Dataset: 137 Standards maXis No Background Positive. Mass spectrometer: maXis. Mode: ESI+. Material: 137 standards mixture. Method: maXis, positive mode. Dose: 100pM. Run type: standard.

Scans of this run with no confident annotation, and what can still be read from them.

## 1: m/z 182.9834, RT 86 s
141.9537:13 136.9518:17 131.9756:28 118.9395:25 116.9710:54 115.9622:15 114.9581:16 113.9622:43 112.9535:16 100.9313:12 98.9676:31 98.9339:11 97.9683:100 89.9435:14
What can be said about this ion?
Formula: undetermined. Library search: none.

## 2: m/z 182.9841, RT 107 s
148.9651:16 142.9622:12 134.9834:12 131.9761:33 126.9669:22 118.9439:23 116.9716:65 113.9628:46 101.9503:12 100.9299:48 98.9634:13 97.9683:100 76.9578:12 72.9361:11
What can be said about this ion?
Likely inorganic or metal-containing ion.

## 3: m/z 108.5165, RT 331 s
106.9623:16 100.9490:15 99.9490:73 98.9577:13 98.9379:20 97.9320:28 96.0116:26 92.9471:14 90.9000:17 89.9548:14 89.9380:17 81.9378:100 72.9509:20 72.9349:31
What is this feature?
Likely inorganic or metal-containing ion.
